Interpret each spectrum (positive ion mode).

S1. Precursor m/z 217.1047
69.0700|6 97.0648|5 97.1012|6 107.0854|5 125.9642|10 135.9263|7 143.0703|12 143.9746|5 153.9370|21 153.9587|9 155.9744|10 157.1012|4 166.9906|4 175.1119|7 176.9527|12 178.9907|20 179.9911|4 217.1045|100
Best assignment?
Tentative composition C8H18NaO5+. This scan alone may not settle the call. It comes off at 8.2 min.

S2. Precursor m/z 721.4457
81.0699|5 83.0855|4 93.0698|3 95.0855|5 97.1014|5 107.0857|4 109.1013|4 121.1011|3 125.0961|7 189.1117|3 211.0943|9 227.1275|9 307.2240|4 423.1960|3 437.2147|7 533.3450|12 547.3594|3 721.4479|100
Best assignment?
Small ions: 109.1013 C8H13+, 107.0857 C8H11+, 97.1014 C7H13+, 95.0855 C7H11+, 93.0698 C7H9+, 83.0855 C6H11+, 81.0699 C6H9+. No formula scored well. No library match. It comes off at 8.2 min.

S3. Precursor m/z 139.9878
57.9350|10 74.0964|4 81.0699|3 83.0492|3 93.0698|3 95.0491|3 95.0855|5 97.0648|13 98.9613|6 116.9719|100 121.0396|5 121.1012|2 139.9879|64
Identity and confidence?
Reads as inorganic or metal-containing ion. It comes off at 8.2 min.

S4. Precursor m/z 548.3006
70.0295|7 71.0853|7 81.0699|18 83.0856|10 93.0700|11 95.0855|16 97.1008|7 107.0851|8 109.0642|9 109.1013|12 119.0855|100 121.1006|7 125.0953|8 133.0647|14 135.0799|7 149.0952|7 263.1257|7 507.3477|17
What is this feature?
Candidate ion formulas, none certain: C33H42NO6+ 0.67. Under C33H42NO6+: assigned ions: 149.0952 C10H13O+, 135.0799 C9H11O+, 133.0647 C9H9O+, 119.0855 C9H11+, 109.1013 C8H13+, 109.0642 C7H9O+, 107.0851 C8H11+, 97.1008 C7H13+, 95.0855 C7H11+, 93.0700 C7H9+, 83.0856 C6H11+, 81.0699 C6H9+, 71.0853 C5H11+, 70.0295 C3H4NO+. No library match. It comes off at 8.2 min.

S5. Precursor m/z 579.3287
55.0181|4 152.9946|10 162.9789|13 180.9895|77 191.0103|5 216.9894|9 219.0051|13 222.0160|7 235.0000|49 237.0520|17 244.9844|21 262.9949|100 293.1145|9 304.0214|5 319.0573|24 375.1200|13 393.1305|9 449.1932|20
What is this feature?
Tentative composition C28H52O10P+. It comes off at 8.2 min.
Annotated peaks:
- 449.1932 C20H34O9P+ (C8H18O lost)
- 393.1305 C16H26O9P+ (C12H26O lost)
- 293.1145 C12H22O6P+
- 262.9949 C8H8O8P+
- 244.9844 C8H6O7P+
- 237.0520 C8H14O6P+
- 235.0000 C7H8O7P+
- 219.0051 C7H8O6P+
- 216.9894 C7H6O6P+
- 191.0103 C6H8O5P+
- 180.9895 C4H6O6P+
- 162.9789 C4H4O5P+
- 152.9946 C3H6O5P+
- 55.0181 C3H3O+

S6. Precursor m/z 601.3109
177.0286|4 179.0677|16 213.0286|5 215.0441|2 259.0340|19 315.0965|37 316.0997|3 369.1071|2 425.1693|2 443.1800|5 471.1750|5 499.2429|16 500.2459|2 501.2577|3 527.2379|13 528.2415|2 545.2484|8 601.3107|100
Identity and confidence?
Ion C28H51NaO10P+, likely [M+Na]+ of C28H51O10P; structure open. It comes off at 8.2 min.
Annotated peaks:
- 601.3107 precursor
- 545.2484 C24H43NaO10P+ (C4H8 lost)
- 527.2379 C24H41NaO9P+ (C4H10O lost)
- 501.2577 C23H43NaO8P+ (C5H8O2 lost)
- 499.2429 C23H41NaO8P+ (C5H10O2 lost)
- 471.1750 C20H33NaO9P+ (C8H18O lost)
- 443.1800 C19H33NaO8P+ (C9H18O2 lost)
- 425.1693 C19H31NaO7P+ (C9H20O3 lost)
- 369.1071 C15H23NaO7P+
- 315.0965 C12H21NaO6P+
- 259.0340 C8H13NaO6P+
- 215.0441 C7H13NaO4P+
- 213.0286 C7H11NaO4P+
- 179.0677 C8H12NaO3+
- 177.0286 C4H11NaO4P+

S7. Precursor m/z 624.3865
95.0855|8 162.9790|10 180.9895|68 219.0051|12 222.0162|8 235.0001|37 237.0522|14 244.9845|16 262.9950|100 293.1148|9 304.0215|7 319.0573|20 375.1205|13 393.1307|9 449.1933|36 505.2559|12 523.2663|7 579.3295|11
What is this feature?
Tentative composition C30H59NO10P+. It comes off at 8.2 min.
Annotated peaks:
- 579.3295 C28H52O10P+ (C2H7N lost)
- 523.2663 C24H44O10P+ (C6H15N lost)
- 319.0573 C12H16O8P+
- 293.1148 C12H22O6P+
- 262.9950 C8H8O8P+
- 244.9845 C8H6O7P+
- 237.0522 C8H14O6P+
- 235.0001 C7H8O7P+
- 222.0162 C6H9NO6P+
- 219.0051 C7H8O6P+
- 180.9895 C4H6O6P+
- 162.9790 C4H4O5P+
- 95.0855 C7H11+

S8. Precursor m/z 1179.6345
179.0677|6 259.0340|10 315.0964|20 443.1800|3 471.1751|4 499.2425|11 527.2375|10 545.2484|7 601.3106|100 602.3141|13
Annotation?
The ion is C56H102NaO20P2+. This ion alone may not settle the call. Some main peaks are unassigned, so the spectrum may be mixed. It comes off at 8.2 min.

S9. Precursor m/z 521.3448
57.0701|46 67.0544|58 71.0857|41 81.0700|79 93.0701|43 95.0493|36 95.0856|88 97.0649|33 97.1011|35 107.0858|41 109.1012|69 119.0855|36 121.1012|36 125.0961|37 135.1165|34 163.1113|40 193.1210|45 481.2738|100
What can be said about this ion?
Small ions: 163.1113 C11H15O+, 135.1165 C10H15+, 119.0855 C9H11+, 109.1012 C8H13+, 107.0858 C8H11+, 97.1011 C7H13+, 97.0649 C6H9O+, 95.0856 C7H11+, 95.0493 C6H7O+, 93.0701 C7H9+, 81.0700 C6H9+, 71.0857 C5H11+, 67.0544 C5H7+, 57.0701 C4H9+. No formula scored well. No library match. It comes off at 8.2 min.

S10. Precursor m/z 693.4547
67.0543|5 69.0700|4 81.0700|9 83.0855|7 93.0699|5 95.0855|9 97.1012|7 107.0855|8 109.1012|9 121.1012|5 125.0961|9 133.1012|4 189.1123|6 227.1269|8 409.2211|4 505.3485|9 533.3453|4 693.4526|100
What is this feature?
Small ions: 133.1012 C10H13+, 109.1012 C8H13+, 107.0855 C8H11+, 97.1012 C7H13+, 95.0855 C7H11+, 93.0699 C7H9+, 83.0855 C6H11+, 81.0700 C6H9+, 69.0700 C5H9+, 67.0543 C5H7+. Candidate ion formulas, none certain: C37H66NaO10+ 0.17; C34H65N2O12+ 0.11. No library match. It comes off at 8.2 min.

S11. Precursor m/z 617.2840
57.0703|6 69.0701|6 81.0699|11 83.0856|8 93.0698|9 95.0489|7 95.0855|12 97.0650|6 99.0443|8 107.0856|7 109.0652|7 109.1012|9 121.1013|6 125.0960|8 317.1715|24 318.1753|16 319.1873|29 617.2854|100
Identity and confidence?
Small ions: 109.1012 C8H13+, 109.0652 C7H9O+, 107.0856 C8H11+, 99.0443 C5H7O2+, 97.0650 C6H9O+, 95.0855 C7H11+, 95.0489 C6H7O+, 93.0698 C7H9+, 83.0856 C6H11+, 81.0699 C6H9+, 69.0701 C5H9+, 57.0703 C4H9+. No formula scored well. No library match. It comes off at 8.2 min.

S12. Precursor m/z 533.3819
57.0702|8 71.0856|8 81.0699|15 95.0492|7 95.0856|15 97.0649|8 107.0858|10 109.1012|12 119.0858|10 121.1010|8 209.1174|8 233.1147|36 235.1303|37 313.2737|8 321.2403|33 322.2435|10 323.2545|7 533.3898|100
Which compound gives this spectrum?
Small ions: 119.0858 C9H11+, 109.1012 C8H13+, 107.0858 C8H11+, 97.0649 C6H9O+, 95.0856 C7H11+, 95.0492 C6H7O+, 81.0699 C6H9+, 71.0856 C5H11+, 57.0702 C4H9+. No formula scored well. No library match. It comes off at 8.2 min.

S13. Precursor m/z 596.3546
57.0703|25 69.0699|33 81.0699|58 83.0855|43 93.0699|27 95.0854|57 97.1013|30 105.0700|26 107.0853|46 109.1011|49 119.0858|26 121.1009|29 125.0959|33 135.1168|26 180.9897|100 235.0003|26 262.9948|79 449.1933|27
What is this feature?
Small ions: 135.1168 C10H15+, 119.0858 C9H11+, 109.1011 C8H13+, 107.0853 C8H11+, 105.0700 C8H9+, 97.1013 C7H13+, 95.0854 C7H11+, 93.0699 C7H9+, 83.0855 C6H11+, 81.0699 C6H9+, 69.0699 C5H9+, 57.0703 C4H9+. Candidate ion formulas, none certain: C28H55NO10P+ 0.27. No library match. It comes off at 8.2 min.

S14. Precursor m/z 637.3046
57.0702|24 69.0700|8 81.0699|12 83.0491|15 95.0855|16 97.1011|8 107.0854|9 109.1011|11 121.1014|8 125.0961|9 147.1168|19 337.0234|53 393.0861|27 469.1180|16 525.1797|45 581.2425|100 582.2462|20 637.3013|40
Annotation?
[M+H]+ of C33H50O8P2; best candidate, uncertain: CC(C)(C)c1ccc(OP2(=O)OCC3(CO2)COP(=O)(Oc2ccc(C(C)(C)C)cc2C(C)(C)C)OC3)c(C(C)(C)C)c1. It comes off at 8.3 min.
Candidates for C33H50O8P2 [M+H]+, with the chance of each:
- CC(C)(C)c1ccc(OP2(=O)OCC3(CO2)COP(=O)(Oc2ccc(C(C)(C)C)cc2C(C)(C)C)OC3)c(C(C)(C)C)c1 (0.60)
- none of these (0.40)
Annotated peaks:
- 637.3013 precursor
- 581.2425 C29H43O8P2+ (C4H8 lost)
- 525.1797 C25H35O8P2+ (C8H16 lost)
- 469.1180 C21H27O8P2+ (C12H24 lost)
- 393.0861 C15H23O8P2+
- 337.0234 C11H15O8P2+
- 147.1168 C11H15+
- 109.1011 C8H13+
- 107.0854 C8H11+
- 97.1011 C7H13+
- 95.0855 C7H11+
- 83.0491 C5H7O+
- 81.0699 C6H9+
- 69.0700 C5H9+
- 57.0702 C4H9+

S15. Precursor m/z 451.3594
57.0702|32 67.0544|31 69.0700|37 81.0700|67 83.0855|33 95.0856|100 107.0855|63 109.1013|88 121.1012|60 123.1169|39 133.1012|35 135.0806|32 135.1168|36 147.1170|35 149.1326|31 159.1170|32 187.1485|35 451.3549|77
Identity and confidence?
Small ions: 159.1170 C12H15+, 149.1326 C11H17+, 147.1170 C11H15+, 135.1168 C10H15+, 135.0806 C9H11O+, 133.1012 C10H13+, 123.1169 C9H15+, 109.1013 C8H13+, 107.0855 C8H11+, 95.0856 C7H11+, 83.0855 C6H11+, 81.0700 C6H9+, 69.0700 C5H9+, 67.0544 C5H7+, 57.0702 C4H9+. No formula scored well. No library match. It comes off at 8.3 min.

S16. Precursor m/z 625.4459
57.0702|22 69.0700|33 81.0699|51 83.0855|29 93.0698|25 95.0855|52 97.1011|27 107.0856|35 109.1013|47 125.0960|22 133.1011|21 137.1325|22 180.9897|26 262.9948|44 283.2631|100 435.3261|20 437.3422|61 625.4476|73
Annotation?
Tentative composition C39H61O6+. This scan alone may not settle the call. It comes off at 8.3 min.
Annotated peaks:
- 625.4476 precursor
- 437.3422 C30H45O2+ (C9H16O4 lost)
- 435.3261 C30H43O2+ (C9H18O4 lost)
- 283.2631 C18H35O2+
- 137.1325 C10H17+
- 133.1011 C10H13+
- 109.1013 C8H13+
- 107.0856 C8H11+
- 97.1011 C7H13+
- 95.0855 C7H11+
- 93.0698 C7H9+
- 83.0855 C6H11+
- 81.0699 C6H9+
- 69.0700 C5H9+
- 57.0702 C4H9+

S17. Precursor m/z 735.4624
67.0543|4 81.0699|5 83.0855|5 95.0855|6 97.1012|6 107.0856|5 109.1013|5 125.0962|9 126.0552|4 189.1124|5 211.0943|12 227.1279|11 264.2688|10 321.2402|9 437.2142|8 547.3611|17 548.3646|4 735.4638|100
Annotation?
Tentative composition C39H68NaO11+. It comes off at 8.3 min.
Annotated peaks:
- 735.4638 precursor
- 437.2142 C21H34NaO8+
- 321.2402 C18H34NaO3+
- 227.1279 C12H19O4+
- 211.0943 C9H16NaO4+
- 189.1124 C9H17O4+
- 109.1013 C8H13+
- 107.0856 C8H11+
- 97.1012 C7H13+
- 95.0855 C7H11+
- 83.0855 C6H11+
- 81.0699 C6H9+
- 67.0543 C5H7+

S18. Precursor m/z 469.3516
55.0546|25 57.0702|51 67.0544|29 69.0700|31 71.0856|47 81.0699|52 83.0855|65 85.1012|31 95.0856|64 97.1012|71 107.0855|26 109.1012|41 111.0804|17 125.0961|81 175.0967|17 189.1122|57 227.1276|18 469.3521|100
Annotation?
Tentative composition C27H49O6+. It comes off at 8.3 min.
Annotated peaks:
- 469.3521 precursor
- 227.1276 C12H19O4+
- 189.1122 C9H17O4+
- 175.0967 C8H15O4+
- 111.0804 C7H11O+
- 109.1012 C8H13+
- 107.0855 C8H11+
- 97.1012 C7H13+
- 95.0856 C7H11+
- 85.1012 C6H13+
- 83.0855 C6H11+
- 81.0699 C6H9+
- 71.0856 C5H11+
- 69.0700 C5H9+
- 67.0544 C5H7+
- 57.0702 C4H9+
- 55.0546 C4H7+

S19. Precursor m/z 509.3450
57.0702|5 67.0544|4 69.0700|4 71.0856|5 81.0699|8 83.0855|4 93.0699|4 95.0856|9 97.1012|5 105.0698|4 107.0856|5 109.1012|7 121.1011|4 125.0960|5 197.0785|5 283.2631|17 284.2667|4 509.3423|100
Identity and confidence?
Ion C27H50NaO7+, likely [M+Na]+ of C27H50O7; structure open. It comes off at 8.3 min.
Annotated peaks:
- 509.3423 precursor
- 283.2631 C18H35O2+
- 197.0785 C8H14NaO4+
- 109.1012 C8H13+
- 107.0856 C8H11+
- 105.0698 C8H9+
- 97.1012 C7H13+
- 95.0856 C7H11+
- 93.0699 C7H9+
- 83.0855 C6H11+
- 81.0699 C6H9+
- 71.0856 C5H11+
- 69.0700 C5H9+
- 67.0544 C5H7+
- 57.0702 C4H9+

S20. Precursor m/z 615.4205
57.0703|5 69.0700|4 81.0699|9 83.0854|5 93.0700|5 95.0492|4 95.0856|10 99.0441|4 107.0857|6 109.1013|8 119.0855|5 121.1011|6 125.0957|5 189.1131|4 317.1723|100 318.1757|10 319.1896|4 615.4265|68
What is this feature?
Small ions: 119.0855 C9H11+, 109.1013 C8H13+, 107.0857 C8H11+, 95.0856 C7H11+, 81.0699 C6H9+, 57.0703 C4H9+. No formula scored well. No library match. It comes off at 8.3 min.

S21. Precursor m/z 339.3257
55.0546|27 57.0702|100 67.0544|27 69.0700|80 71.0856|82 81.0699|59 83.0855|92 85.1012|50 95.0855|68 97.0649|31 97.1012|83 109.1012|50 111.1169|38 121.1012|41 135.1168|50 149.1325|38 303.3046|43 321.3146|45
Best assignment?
[M+H-H2O]+ of C22H44O3; a weak lead is 8-hydroxydocosanoic acid, CCCCCCCCCCCCCCC(O)CCCCCCC(=O)O or something close to it. It comes off at 8.3 min.
Annotated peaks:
- 321.3146 C22H41O+ (H2O lost)
- 303.3046 C22H39+ (2 H2O lost)
- 149.1325 C11H17+ (C11H26O2 lost)
- 135.1168 C10H15+
- 111.1169 C8H15+
- 109.1012 C8H13+
- 97.1012 C7H13+
- 97.0649 C6H9O+
- 95.0855 C7H11+
- 85.1012 C6H13+
- 83.0855 C6H11+
- 81.0699 C6H9+
- 71.0856 C5H11+
- 69.0700 C5H9+
- 67.0544 C5H7+
- 57.0702 C4H9+
- 55.0546 C4H7+

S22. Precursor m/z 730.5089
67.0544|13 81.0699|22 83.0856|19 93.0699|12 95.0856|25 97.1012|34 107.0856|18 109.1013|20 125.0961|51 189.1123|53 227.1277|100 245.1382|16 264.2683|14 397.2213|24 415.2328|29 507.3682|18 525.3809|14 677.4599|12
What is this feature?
Tentative composition C39H72NO11+. It comes off at 8.3 min.
Annotated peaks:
- 677.4599 C39H65O9+ (2 H2O + NH3 lost)
- 507.3682 C30H51O6+
- 415.2328 C21H35O8+
- 397.2213 C21H33O7+
- 264.2683 C18H34N+
- 245.1382 C12H21O5+
- 227.1277 C12H19O4+
- 189.1123 C9H17O4+
- 109.1013 C8H13+
- 107.0856 C8H11+
- 97.1012 C7H13+
- 95.0856 C7H11+
- 93.0699 C7H9+
- 83.0856 C6H11+
- 81.0699 C6H9+
- 67.0544 C5H7+

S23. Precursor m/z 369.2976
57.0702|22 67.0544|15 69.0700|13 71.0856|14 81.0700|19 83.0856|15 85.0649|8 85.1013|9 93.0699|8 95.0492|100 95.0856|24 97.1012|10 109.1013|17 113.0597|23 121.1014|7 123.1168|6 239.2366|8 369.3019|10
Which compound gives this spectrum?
Small ions: 123.1168 C9H15+, 113.0597 C6H9O2+, 109.1013 C8H13+, 97.1012 C7H13+, 95.0856 C7H11+, 95.0492 C6H7O+, 93.0699 C7H9+, 85.1013 C6H13+, 85.0649 C5H9O+, 83.0856 C6H11+, 81.0700 C6H9+, 71.0856 C5H11+, 69.0700 C5H9+, 67.0544 C5H7+, 57.0702 C4H9+. Candidate ion formulas, none certain: C20H42NaO4+ 0.11. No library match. It comes off at 8.4 min.

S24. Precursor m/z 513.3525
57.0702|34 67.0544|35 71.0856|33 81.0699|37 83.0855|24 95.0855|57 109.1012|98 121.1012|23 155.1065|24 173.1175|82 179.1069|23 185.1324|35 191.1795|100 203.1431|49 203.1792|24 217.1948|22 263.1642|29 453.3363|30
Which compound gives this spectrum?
Small ions: 173.1175 C9H17O3+, 155.1065 C9H15O2+, 109.1012 C8H13+, 95.0855 C7H11+, 83.0855 C6H11+, 81.0699 C6H9+, 71.0856 C5H11+, 67.0544 C5H7+, 57.0702 C4H9+. Candidate ion formulas, none certain: C27H49N2O7+ 0.36. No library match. It comes off at 8.4 min.

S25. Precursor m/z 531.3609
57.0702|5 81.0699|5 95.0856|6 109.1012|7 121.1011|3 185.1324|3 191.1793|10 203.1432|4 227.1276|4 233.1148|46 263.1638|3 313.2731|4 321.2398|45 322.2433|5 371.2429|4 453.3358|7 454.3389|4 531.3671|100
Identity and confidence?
Small ions: 109.1012 C8H13+, 95.0856 C7H11+, 81.0699 C6H9+, 57.0702 C4H9+. No formula scored well. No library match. It comes off at 8.4 min.

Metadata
Acquired on: Q Exactive
Run type: blank
Method: C18 positive ESI Q Exactive Plus
Study: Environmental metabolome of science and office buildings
Keywords: built environment
Repository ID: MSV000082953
